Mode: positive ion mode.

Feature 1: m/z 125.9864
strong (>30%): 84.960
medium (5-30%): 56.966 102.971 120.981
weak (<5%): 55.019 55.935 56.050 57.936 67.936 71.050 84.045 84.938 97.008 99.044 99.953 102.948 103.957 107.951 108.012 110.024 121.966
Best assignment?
Reads as calcium adduct ion (CaC3H4NO2+). (p = 0.65). RT 0.6 min.

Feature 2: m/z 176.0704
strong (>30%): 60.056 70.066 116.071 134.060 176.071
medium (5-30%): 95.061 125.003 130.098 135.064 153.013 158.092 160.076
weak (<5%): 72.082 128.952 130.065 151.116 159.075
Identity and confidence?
The ion is C10H10NO2+. RT 0.6 min.

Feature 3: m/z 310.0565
strong (>30%): 84.081 [C5H10N+] 128.071 [C6H10NO2+ loss of C2H7NaO6S] 130.050 [C5H8NO3+ loss of C3H9NaO5S] 148.004 [C2H7NNaO3S+ loss of C6H10O5] 148.043 [C5H10NO2S+ loss of C3H7NaO6] 190.014 [C4H9NNaO4S+ loss of C4H8O4] 226.014 274.036
medium (5-30%): 84.045 [C4H6NO+] 111.044 [C6H7O2+ loss of C2H10NNaO6S] 120.011 [C3H6NO2S+ loss of C5H11NaO6] 130.087 [C6H12NO2+ loss of C2H5NaO6S] 131.054 143.033 147.076 147.113 164.920 170.937 176.068 191.041 208.060 225.087 225.124 273.110 273.145 282.161 291.119 291.155
Annotation?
Best ion formula, uncertain: C8H17NNaO8S+. (p = 0.54). RT 0.4 min.

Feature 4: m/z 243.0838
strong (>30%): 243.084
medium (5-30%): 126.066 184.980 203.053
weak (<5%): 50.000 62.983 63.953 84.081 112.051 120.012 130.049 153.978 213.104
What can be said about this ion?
Small ions: 126.066 C5H8N3O+, 112.051 C4H6N3O+. RT 0.3 min.

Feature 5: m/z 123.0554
strong (>30%): 123.055 [precursor]
medium (5-30%): 80.050 [C5H6N+ loss of HNCO] 81.045 [C4H5N2+ loss of C2H2O] 95.050
weak (<5%): 95.061 [C5H7N2+ loss of CO] 96.045 [C5H6NO+ loss of HCN] 106.029 [C6H4NO+ loss of NH3]
What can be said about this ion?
C6H6N2O, seen as [M+H]+; assigned to Nicotinamide, NC(=O)c1cccnc1. Likely class: Pyridines and derivatives. (p = 0.91). RT 0.3 min.
Candidates for C6H6N2O [M+H]+, with the chance of each: Nicotinamide, NC(=O)c1cccnc1, p=0.91; something else, p=0.09

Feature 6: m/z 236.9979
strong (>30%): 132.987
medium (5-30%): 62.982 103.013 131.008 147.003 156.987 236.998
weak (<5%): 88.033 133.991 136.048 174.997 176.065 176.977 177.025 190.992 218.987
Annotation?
Reads as inorganic or metal-containing ion. A better scan would help confirm this. (p = 0.78). RT 0.4 min.

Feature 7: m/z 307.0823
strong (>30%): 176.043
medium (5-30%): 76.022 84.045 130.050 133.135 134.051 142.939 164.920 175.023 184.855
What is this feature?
Small ions: 130.050 C5H8NO3+, 84.045 C4H6NO+. RT 0.5 min.

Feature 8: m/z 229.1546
strong (>30%): 229.155 [precursor]
medium (5-30%): 70.066 [C4H8N+ loss of C7H13NO3] 112.051 142.086 [C7H12NO2+ loss of C4H9NO]
weak (<5%): 58.066 [C3H8N+ loss of C8H13NO3] 60.082 [C3H10N+ loss of C8H11NO3] 62.982 113.048 113.054 114.055 117.055 124.076 [C7H10NO+ loss of C4H11NO2] 126.091 132.065 [C5H10NO3+ loss of C6H11N] 169.986 170.081 [C8H12NO3+ loss of C3H9N]
Annotation?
Best ion formula, uncertain: C11H21N2O3+. (p = 0.83). RT 0.4 min.

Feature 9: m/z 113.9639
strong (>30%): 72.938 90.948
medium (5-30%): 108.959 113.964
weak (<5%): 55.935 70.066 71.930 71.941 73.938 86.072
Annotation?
Reads as iron adduct ion (FeC2H4NO+). (p = 0.97). RT 0.5 min.

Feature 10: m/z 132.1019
strong (>30%): 86.097 [C5H12N+ loss of CH2O2] 90.055 [C3H8NO2+ loss of C3H6]
weak (<5%): 69.071 [C5H9+ loss of CH5NO2] 86.061 87.027 87.056 87.100 91.059 114.066 132.102 [precursor]
What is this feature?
Tentatively Leucine, CC(C)CC(N)C(=O)O or a related isomer (C6H13NO2, [M+H]+). Likely class: Carboxylic acids and derivatives. (p = 0.56). RT 0.4 min.
Candidates for C6H13NO2 [M+H]+, with the chance of each: Leucine, CC(C)CC(N)C(=O)O, p=0.56; Isoleucine, CCC(C)C(N)C(=O)O, p=0.06; something else, p=0.38

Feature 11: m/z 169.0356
strong (>30%): 169.036 [precursor]
medium (5-30%): 96.069 109.076 124.087 126.030 [C4H4N3O2+ loss of HNCO] 141.041 [C4H5N4O2+ loss of CO] 152.009
weak (<5%): 55.030 56.966 70.041 83.061 97.076 98.035 [C3H4N3O+ loss of C2HNO2] 99.019 125.071 126.103 127.033 144.040 144.997 145.998 146.994 151.025 151.037 151.048 152.031 153.066 154.049
Which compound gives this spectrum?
[M+H]+ of C5H4N4O3, probably Uric acid, O=c1[nH]c(=O)c2[nH]c(O)nc2[nH]1. Likely class: Imidazopyrimidines. (p = 0.86). RT 0.4 min.
Candidates for C5H4N4O3 [M+H]+, with the chance of each: Uric acid, O=c1[nH]c(=O)c2[nH]c(O)nc2[nH]1, p=0.86; 2,4-dihydro-1H-pyrazolo[4,3-d]pyrimidine-3,5,7-trione, O=c1[nH]c(=O)c2[nH][nH]c(=O)c2[nH]1, p=0.04; something else, p=0.10

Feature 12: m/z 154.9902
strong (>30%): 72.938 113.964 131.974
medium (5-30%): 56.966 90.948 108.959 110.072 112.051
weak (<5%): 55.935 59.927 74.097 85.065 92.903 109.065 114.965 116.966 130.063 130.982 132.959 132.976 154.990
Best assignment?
Reads as inorganic or metal-containing ion. (p = 0.80). RT 0.5 min.

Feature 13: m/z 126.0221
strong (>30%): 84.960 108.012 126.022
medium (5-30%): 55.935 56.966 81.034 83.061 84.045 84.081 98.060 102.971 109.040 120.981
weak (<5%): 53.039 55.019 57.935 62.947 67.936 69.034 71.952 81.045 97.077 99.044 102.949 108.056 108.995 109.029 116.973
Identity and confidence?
[M+H]+ of C2H7NO3S, probably Taurine, NCCS(=O)(=O)O. RT 0.4 min.

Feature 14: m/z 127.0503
strong (>30%): 127.050 [precursor]
medium (5-30%): 84.045 [C4H6NO+ loss of HNCO] 84.960 109.040 [C5H5N2O+ loss of H2O] 110.024 [C5H4NO2+ loss of NH3]
weak (<5%): 55.935 56.050 [C3H6N+ loss of C2HNO2] 56.965 57.935 67.936 69.034 [C4H5O+ loss of CH2N2O] 71.050 [C4H7O+ loss of CN2O] 81.034 81.045 [C4H5N2+ loss of CH2O2] 81.070 82.029 [C4H4NO+ loss of CH3NO] 82.066 83.061 [C4H7N2+ loss of CO2] 86.097 99.044 100.076 105.004 108.012 109.029 111.027 112.076 116.972 120.981
Which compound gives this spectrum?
[M+H]+ of C5H6N2O2, probably Thymine, Cc1cnc(O)nc1O. Likely class: Diazines. (p = 0.81). RT 0.5 min.
Candidates for C5H6N2O2 [M+H]+, with the chance of each: Thymine, Cc1cnc(O)nc1O, p=0.81; 5-methyl-1,2-dihydropyridazine-3,4-dione, Cc1c[nH][nH]c(=O)c1=O, p=0.03; something else, p=0.16

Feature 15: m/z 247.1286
strong (>30%): 72.081 [C4H10N+ valine immonium] 84.045 [C4H6NO+ loss of C6H13NO4] 118.087 [C5H12NO2+ (piece *NC(C(=O)O)C(C)C)] 184.097 [C9H14NO3+ loss of CH5NO2]
medium (5-30%): 86.097 [C5H12N+ loss of C5H7NO5] 130.050 [C5H8NO3+ (piece *C(=O)CCC(N)C(=O)O)] 230.103 [C10H16NO5+ loss of NH3] 247.129 [precursor]
weak (<5%): 55.055 [C4H7+ loss of C6H12N2O5] 64.014 71.883 129.938
Best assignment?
[M+H]+ of C10H18N2O5, probably gamma-glutamylvaline, CC(C)C(NC(=O)CCC(N)C(=O)O)C(=O)O. Likely class: Carboxylic acids and derivatives. (p = 0.71). RT 0.5 min.
Candidates for C10H18N2O5 [M+H]+, with the chance of each: gamma-glutamylvaline, CC(C)C(NC(=O)CCC(N)C(=O)O)C(=O)O, p=0.71; 2-amino-5-[[(1S)-1-carboxybutyl]amino]-5-oxopentanoic acid, CCCC(NC(=O)CCC(N)C(=O)O)C(=O)O, p=0.04; something else, p=0.25

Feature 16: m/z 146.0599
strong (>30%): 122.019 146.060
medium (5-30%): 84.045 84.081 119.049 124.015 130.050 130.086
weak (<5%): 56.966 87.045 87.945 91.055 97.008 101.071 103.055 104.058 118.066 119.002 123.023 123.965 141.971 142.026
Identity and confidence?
The ion is C9H8NO+. A better scan would help confirm this. RT 0.5 min.

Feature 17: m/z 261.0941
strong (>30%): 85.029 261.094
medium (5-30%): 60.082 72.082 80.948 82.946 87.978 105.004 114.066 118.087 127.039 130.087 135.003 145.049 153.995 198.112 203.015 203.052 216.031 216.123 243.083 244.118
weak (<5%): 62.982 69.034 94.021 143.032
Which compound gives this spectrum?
Small ions: 130.087 C6H12NO2+, 85.029 C4H5O2+, 69.034 C4H5O+. RT 0.4 min.

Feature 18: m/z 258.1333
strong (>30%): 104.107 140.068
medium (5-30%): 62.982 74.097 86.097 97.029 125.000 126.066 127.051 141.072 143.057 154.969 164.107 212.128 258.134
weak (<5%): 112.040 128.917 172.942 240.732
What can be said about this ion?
The ion is C12H20NO5+. A better scan would help confirm this. Much of the strong signal is not assigned to this ion. RT 0.4 min.

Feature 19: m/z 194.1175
strong (>30%): 135.044 [C8H7O2+ loss of C3H9N] 194.118 [precursor]
medium (5-30%): 58.066 [C3H8N+ loss of C8H8O2]
weak (<5%): 54.047 59.073 89.060 91.055 97.881 107.049 [C7H7O+ loss of C4H9NO] 113.964 121.114 128.022 135.091 136.048 188.925
Which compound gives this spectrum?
Tentatively (4-carboxyphenyl)methyl-trimethylazanium, C[N+](C)(C)Cc1ccc(C(=O)O)cc1 (C11H16NO2, [M]+). (p = 0.56). RT 0.6 min.
Candidates for C11H16NO2 [M]+, with the chance of each: (4-carboxyphenyl)methyl-trimethylazanium, C[N+](C)(C)Cc1ccc(C(=O)O)cc1, p=0.56; (3-carboxyphenyl)methyl-trimethylazanium, C[N+](C)(C)Cc1cccc(C(=O)O)c1, p=0.06; something else, p=0.38

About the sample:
Source: Rattus norvegicus
Acquired on: Q Exactive
Preparation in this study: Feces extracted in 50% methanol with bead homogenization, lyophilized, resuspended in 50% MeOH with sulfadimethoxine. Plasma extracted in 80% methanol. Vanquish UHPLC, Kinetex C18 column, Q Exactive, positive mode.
Extract: methanol-water methanol-water (4:1)
Material: blood plasma
Treatment: prebiotic diet (GOS and polydextrose)
Sleep: sleep deprivation
Strain: Sprague Dawley
Time: time point 4
Latitude and longitude as deposited: 42.06 N, 87.67 W
Method: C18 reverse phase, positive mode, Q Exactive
Project: ONR Primary - Stool and Plasma
